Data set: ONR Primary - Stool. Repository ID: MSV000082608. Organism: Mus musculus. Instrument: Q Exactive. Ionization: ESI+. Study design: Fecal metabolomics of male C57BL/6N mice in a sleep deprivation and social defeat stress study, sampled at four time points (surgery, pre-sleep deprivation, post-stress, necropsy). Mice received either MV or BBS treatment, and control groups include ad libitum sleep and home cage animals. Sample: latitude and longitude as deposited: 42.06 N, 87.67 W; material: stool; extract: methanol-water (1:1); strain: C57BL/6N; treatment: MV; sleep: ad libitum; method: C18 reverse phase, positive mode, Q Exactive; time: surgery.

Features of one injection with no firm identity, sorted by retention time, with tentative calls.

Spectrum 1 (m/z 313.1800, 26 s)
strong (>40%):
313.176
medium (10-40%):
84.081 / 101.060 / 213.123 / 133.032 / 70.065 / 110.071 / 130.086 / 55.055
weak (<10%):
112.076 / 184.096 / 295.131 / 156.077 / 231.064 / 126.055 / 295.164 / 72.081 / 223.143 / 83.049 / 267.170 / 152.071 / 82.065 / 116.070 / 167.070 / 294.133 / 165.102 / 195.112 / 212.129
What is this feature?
Fragments with one fitting formula: 165.102 C9H13N2O+, 112.076 C6H10NO+, 110.071 C5H8N3+, 101.060 C5H9O2+, 84.081 C5H10N+, 83.049 C5H7O+, 82.065 C5H8N+, 72.081 C4H10N+, 70.065 C4H8N+, 55.055 C4H7+. Commonly read as 110.071 (histidine immonium), 84.081 (lysine or pipecolate immonium), 70.065 (proline immonium), though other structures fit.

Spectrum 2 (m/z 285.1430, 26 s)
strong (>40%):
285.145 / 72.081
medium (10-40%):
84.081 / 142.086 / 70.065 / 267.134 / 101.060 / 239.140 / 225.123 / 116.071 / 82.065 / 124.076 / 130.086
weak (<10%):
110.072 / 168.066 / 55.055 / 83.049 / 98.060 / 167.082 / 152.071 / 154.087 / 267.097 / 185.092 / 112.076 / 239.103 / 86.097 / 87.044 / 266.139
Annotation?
Tentative composition C13H21N2O5+.
Peak assignments: 285.145 C13H21N2O5+ precursor; 267.134 C13H19N2O4+; 239.140 C12H19N2O3+; 239.103 C11H15N2O4+; 225.123 C11H17N2O3+; 185.092 C8H13N2O3+; 168.066 C8H10NO3+; 167.082 C8H11N2O2+; 154.087 C8H12NO2+; 152.071 C8H10NO2+; 142.086 C7H12NO2+; 130.086 C6H12NO2+; 124.076 C7H10NO+; 116.071 C5H10NO2+; 112.076 C6H10NO+; 101.060 C5H9O2+; 98.060 C5H8NO+; 87.044 C4H7O2+; 86.097 C5H12N+; 84.081 C5H10N+; 83.049 C5H7O+; 82.065 C5H8N+; 72.081 C4H10N+; 70.065 C4H8N+; 55.055 C4H7+

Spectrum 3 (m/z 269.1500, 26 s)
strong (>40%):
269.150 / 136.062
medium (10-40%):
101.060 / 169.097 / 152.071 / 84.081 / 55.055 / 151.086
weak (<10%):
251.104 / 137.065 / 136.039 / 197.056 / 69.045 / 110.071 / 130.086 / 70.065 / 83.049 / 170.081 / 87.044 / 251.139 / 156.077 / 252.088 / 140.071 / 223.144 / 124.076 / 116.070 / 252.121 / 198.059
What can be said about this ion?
Losses from the precursor: H2O to 251.139. Fragments with one fitting formula: 170.081 C8H12NO3+, 169.097 C8H13N2O2+, 152.071 C8H10NO2+, 140.071 C7H10NO2+, 136.062 C5H6N5+, 130.086 C6H12NO2+, 124.076 C7H10NO+, 116.070 C5H10NO2+, 110.071 C5H8N3+, 101.060 C5H9O2+, 87.044 C4H7O2+, 84.081 C5H10N+, 83.049 C5H7O+, 70.065 C4H8N+, 69.045 C3H5N2+, 55.055 C4H7+. Commonly read as 136.062 (protonated adenine), 110.071 (histidine immonium), 84.081 (lysine or pipecolate immonium), though other structures fit.

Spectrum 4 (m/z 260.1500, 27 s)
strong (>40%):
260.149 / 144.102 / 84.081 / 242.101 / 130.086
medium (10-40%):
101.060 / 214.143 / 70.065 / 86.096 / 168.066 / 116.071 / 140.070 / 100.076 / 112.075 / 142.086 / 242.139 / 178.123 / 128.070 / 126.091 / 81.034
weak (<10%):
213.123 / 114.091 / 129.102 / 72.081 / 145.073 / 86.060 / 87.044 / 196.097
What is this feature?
Tentative composition C12H22NO5+.
Peak assignments: 260.149 C12H22NO5+ precursor; 242.139 C12H20NO4+; 214.143 C11H20NO3+; 196.097 C10H14NO3+; 178.123 C11H16NO+; 144.102 C7H14NO2+; 142.086 C7H12NO2+; 140.070 C7H10NO2+; 130.086 C6H12NO2+; 128.070 C6H10NO2+; 126.091 C7H12NO+; 116.071 C5H10NO2+; 114.091 C6H12NO+; 112.075 C6H10NO+; 101.060 C5H9O2+; 100.076 C5H10NO+; 87.044 C4H7O2+; 86.096 C5H12N+; 86.060 C4H8NO+; 84.081 C5H10N+; 81.034 C5H5O+; 72.081 C4H10N+; 70.065 C4H8N+

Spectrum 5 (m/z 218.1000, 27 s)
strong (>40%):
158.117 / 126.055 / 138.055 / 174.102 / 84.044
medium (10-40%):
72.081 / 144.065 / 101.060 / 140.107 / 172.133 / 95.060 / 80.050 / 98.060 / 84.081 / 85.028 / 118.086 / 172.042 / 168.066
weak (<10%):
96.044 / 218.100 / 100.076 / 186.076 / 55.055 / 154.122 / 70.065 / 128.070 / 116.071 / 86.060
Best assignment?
Likely formula C9H15NO5 ([M+H]+, ion C9H16NO5+).
Peak assignments: 218.100 C9H16NO5+ precursor; 186.076 C8H12NO4+; 168.066 C8H10NO3+; 144.065 C6H10NO3+; 140.107 C8H14NO+; 138.055 C7H8NO2+; 128.070 C6H10NO2+; 126.055 C6H8NO2+; 118.086 C5H12NO2+; 116.071 C5H10NO2+; 101.060 C5H9O2+; 100.076 C5H10NO+; 98.060 C5H8NO+; 96.044 C5H6NO+; 86.060 C4H8NO+; 85.028 C4H5O2+; 84.081 C5H10N+; 84.044 C4H6NO+; 80.050 C5H6N+; 72.081 C4H10N+; 70.065 C4H8N+; 55.055 C4H7+

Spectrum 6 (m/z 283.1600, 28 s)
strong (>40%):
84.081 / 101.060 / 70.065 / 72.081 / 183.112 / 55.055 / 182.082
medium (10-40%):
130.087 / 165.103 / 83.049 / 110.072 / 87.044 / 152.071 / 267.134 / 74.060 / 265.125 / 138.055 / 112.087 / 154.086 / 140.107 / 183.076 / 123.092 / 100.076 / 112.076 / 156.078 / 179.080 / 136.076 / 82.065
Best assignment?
Fragments with one fitting formula: 165.103 C9H13N2O+, 136.076 C8H10NO+, 123.092 C7H11N2+, 112.087 C5H10N3+, 112.076 C6H10NO+, 100.076 C5H10NO+, 84.081 C5H10N+, 83.049 C5H7O+, 82.065 C5H8N+, 74.060 C3H8NO+, 72.081 C4H10N+, 70.065 C4H8N+, 55.055 C4H7+. Commonly read as 84.081 (lysine or pipecolate immonium), 70.065 (proline immonium), though other structures fit.

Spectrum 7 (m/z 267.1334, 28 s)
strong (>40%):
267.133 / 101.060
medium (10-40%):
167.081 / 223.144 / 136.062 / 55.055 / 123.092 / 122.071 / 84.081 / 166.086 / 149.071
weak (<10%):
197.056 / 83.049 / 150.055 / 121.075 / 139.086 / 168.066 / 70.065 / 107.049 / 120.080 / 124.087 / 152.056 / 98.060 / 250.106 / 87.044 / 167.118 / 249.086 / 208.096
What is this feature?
The ion is C13H19N2O4+. Likely class: Carboxylic acids and derivatives. This scan alone may not settle the call.
Peak assignments: 267.133 C13H19N2O4+ precursor; 223.144 C12H19N2O2+; 208.096 C11H14NO3+; 197.056 C8H9N2O4+; 168.066 C8H10NO3+; 167.118 C9H15N2O+; 167.081 C8H11N2O2+; 166.086 C9H12NO2+; 150.055 C8H8NO2+; 149.071 C8H9N2O+; 139.086 C7H11N2O+; 123.092 C7H11N2+; 121.075 C7H9N2+; 120.080 C8H10N+; 107.049 C7H7O+; 101.060 C5H9O2+; 98.060 C5H8NO+; 87.044 C4H7O2+; 84.081 C5H10N+; 83.049 C5H7O+; 70.065 C4H8N+; 55.055 C4H7+

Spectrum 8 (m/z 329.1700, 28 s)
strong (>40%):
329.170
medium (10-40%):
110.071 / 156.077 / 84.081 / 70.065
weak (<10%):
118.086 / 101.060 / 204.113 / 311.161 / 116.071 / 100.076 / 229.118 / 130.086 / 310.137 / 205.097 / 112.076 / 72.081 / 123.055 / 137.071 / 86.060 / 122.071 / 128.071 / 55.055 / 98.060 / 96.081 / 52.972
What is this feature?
Tentative composition C15H25N2O6+. This ion alone may not settle the call.
Peak assignments: 329.170 C15H25N2O6+ precursor; 311.161 C15H23N2O5+; 229.118 C10H17N2O4+; 137.071 C7H9N2O+; 130.086 C6H12NO2+; 128.071 C6H10NO2+; 123.055 C6H7N2O+; 118.086 C5H12NO2+; 116.071 C5H10NO2+; 101.060 C5H9O2+; 100.076 C5H10NO+; 98.060 C5H8NO+; 96.081 C6H10N+; 86.060 C4H8NO+; 84.081 C5H10N+; 72.081 C4H10N+; 70.065 C4H8N+; 55.055 C4H7+

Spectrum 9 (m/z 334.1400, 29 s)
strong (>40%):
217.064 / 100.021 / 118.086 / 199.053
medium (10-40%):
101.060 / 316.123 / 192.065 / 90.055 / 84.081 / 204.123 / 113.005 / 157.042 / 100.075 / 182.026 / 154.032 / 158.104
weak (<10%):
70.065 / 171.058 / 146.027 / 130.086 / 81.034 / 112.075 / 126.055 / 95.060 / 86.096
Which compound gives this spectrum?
Fragments with one fitting formula: 118.086 C5H12NO2+, 112.075 C6H10NO+, 101.060 C5H9O2+, 90.055 C3H8NO2+, 84.081 C5H10N+, 81.034 C5H5O+, 70.065 C4H8N+. Commonly read as 84.081 (lysine or pipecolate immonium), though other structures fit.

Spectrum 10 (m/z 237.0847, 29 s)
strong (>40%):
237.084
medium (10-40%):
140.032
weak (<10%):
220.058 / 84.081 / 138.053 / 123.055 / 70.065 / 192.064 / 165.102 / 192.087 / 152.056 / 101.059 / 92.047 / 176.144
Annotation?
Tentative composition C9H14N2NaO4+.
Peak assignments: 237.084 C9H14N2NaO4+ precursor; 220.058 C9H11NNaO4+; 192.064 C8H11NNaO3+; 140.032 C4H7NNaO3+; 138.053 C5H9NNaO2+; 123.055 C6H7N2O+; 101.059 C5H9O2+; 92.047 C4H7NNa+; 84.081 C5H10N+; 70.065 C4H8N+

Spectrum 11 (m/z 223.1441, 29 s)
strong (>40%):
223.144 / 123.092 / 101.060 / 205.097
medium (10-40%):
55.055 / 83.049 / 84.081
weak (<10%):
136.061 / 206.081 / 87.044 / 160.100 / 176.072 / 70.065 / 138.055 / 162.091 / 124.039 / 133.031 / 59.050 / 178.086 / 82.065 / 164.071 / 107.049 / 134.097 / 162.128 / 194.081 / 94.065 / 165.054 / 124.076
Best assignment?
Tentative composition C12H19N2O2+.
Peak assignments: 223.144 C12H19N2O2+ precursor; 178.086 C10H12NO2+; 164.071 C9H10NO2+; 162.128 C11H16N+; 162.091 C10H12NO+; 138.055 C7H8NO2+; 134.097 C9H12N+; 124.076 C7H10NO+; 124.039 C6H6NO2+; 123.092 C7H11N2+; 107.049 C7H7O+; 101.060 C5H9O2+; 94.065 C6H8N+; 87.044 C4H7O2+; 84.081 C5H10N+; 83.049 C5H7O+; 82.065 C5H8N+; 70.065 C4H8N+; 59.050 C3H7O+; 55.055 C4H7+

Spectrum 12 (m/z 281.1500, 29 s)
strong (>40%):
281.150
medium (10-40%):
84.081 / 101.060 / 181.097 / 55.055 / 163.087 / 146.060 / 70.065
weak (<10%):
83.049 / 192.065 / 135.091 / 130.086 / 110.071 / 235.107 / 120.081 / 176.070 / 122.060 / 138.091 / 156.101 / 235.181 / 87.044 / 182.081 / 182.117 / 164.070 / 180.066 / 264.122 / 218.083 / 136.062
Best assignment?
The ion is C14H21N2O4+. This scan alone may not settle the call.
Peak assignments: 281.150 C14H21N2O4+ precursor; 264.122 C14H18NO4+; 235.107 C12H15N2O3+; 192.065 C10H10NO3+; 182.117 C10H16NO2+; 182.081 C9H12NO3+; 181.097 C9H13N2O2+; 180.066 C9H10NO3+; 176.070 C10H10NO2+; 164.070 C9H10NO2+; 163.087 C9H11N2O+; 156.101 C8H14NO2+; 146.060 C9H8NO+; 138.091 C8H12NO+; 135.091 C8H11N2+; 130.086 C6H12NO2+; 122.060 C7H8NO+; 120.081 C8H10N+; 101.060 C5H9O2+; 87.044 C4H7O2+; 84.081 C5H10N+; 83.049 C5H7O+; 70.065 C4H8N+; 55.055 C4H7+
Structure candidates, most likely first: C[N+](C)(C)CC(=O)NC(Cc1ccc(O)cc1)C(=O)O as [M]+ (0.30); Val-Tyr, CC(C)C(N)C(=O)NC(Cc1ccc(O)cc1)C(=O)O as [M+H]+ (0.08); not listed (0.62)

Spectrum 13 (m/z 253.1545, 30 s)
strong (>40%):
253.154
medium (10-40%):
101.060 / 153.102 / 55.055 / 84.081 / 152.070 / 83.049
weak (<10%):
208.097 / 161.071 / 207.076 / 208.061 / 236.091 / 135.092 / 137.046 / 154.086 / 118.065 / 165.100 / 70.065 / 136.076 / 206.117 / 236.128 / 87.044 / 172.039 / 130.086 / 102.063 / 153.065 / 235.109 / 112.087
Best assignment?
Tentative composition C13H21N2O3+.
Peak assignments: 253.154 C13H21N2O3+ precursor; 236.128 C13H18NO3+; 208.097 C11H14NO3+; 206.117 C12H16NO2+; 154.086 C8H12NO2+; 153.102 C8H13N2O+; 153.065 C7H9N2O2+; 152.070 C8H10NO2+; 136.076 C8H10NO+; 135.092 C8H11N2+; 130.086 C6H12NO2+; 118.065 C8H8N+; 101.060 C5H9O2+; 87.044 C4H7O2+; 84.081 C5H10N+; 83.049 C5H7O+; 70.065 C4H8N+; 55.055 C4H7+
Structure candidates for C13H20N2O3 [M+H]+, most likely first: NCCCCNC(Cc1ccc(O)cc1)C(=O)O (0.19); not listed (0.81)

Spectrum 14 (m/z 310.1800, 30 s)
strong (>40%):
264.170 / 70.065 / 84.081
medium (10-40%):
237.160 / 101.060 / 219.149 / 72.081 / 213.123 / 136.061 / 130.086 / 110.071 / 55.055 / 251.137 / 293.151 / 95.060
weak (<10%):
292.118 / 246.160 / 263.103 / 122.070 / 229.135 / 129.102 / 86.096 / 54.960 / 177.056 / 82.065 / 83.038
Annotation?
Fragments with one fitting formula: 136.061 C5H6N5+, 130.086 C6H12NO2+, 129.102 C6H13N2O+, 110.071 C5H8N3+, 101.060 C5H9O2+, 95.060 C5H7N2+, 86.096 C5H12N+, 84.081 C5H10N+, 82.065 C5H8N+, 72.081 C4H10N+, 70.065 C4H8N+, 55.055 C4H7+. Commonly read as 136.061 (protonated adenine), 84.081 (lysine or pipecolate immonium), 70.065 (proline immonium), though other structures fit.

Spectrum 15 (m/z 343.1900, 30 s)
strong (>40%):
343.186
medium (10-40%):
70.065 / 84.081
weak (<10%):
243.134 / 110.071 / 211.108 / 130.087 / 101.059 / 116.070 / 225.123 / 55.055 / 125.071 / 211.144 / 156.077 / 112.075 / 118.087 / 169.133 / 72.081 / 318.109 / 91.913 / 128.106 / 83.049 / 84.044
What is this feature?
Fragments with one fitting formula: 156.077 C6H10N3O2+, 130.087 C6H12NO2+, 125.071 C6H9N2O+, 118.087 C5H12NO2+, 116.070 C5H10NO2+, 110.071 C5H8N3+, 101.059 C5H9O2+, 84.081 C5H10N+, 84.044 C4H6NO+, 72.081 C4H10N+, 70.065 C4H8N+, 55.055 C4H7+. Commonly read as 110.071 (histidine immonium), 84.081 (lysine or pipecolate immonium), 70.065 (proline immonium), though other structures fit.

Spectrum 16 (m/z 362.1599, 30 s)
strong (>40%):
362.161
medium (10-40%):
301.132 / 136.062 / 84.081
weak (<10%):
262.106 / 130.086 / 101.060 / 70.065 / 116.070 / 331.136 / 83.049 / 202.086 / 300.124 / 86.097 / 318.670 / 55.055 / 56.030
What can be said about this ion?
Fragments with one fitting formula: 130.086 C6H12NO2+, 116.070 C5H10NO2+, 101.060 C5H9O2+, 86.097 C5H12N+, 84.081 C5H10N+, 83.049 C5H7O+, 70.065 C4H8N+, 55.055 C4H7+. Commonly read as 84.081 (lysine or pipecolate immonium), 70.065 (proline immonium), though other structures fit.

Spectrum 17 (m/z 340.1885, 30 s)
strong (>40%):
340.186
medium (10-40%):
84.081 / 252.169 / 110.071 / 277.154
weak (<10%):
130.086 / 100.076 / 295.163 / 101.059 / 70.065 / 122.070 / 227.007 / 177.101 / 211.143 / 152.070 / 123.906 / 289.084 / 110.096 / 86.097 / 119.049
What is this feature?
Tentative composition C16H26N3O5+.
Peak assignments: 340.186 C16H26N3O5+ precursor; 277.154 C15H21N2O3+; 177.101 C10H13N2O+; 152.070 C8H10NO2+; 130.086 C6H12NO2+; 119.049 C8H7O+; 110.096 C7H12N+; 110.071 C5H8N3+; 101.059 C5H9O2+; 100.076 C5H10NO+; 86.097 C5H12N+; 84.081 C5H10N+; 70.065 C4H8N+

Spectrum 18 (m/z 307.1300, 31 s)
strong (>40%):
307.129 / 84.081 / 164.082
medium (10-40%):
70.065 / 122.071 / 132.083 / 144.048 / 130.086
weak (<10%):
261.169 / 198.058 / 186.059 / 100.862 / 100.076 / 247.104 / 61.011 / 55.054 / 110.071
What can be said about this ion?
Fragments with one fitting formula: 122.071 C6H8N3+, 110.071 C5H8N3+, 100.076 C5H10NO+, 84.081 C5H10N+, 70.065 C4H8N+, 55.054 C4H7+. Commonly read as 84.081 (lysine or pipecolate immonium), 70.065 (proline immonium), though other structures fit. Formula candidates: C16H15N6O+ (52% of fragment height).

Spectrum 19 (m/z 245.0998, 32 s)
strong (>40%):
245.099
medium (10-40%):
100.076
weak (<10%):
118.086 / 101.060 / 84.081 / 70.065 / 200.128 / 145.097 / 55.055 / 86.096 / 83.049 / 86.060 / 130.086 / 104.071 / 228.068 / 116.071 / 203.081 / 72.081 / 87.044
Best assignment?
Fragments with one fitting formula: 104.071 C4H10NO2+, 101.060 C5H9O2+, 100.076 C5H10NO+, 86.096 C5H12N+, 86.060 C4H8NO+, 84.081 C5H10N+, 83.049 C5H7O+, 70.065 C4H8N+, 55.055 C4H7+. Commonly read as 84.081 (lysine or pipecolate immonium), 70.065 (proline immonium), though other structures fit.
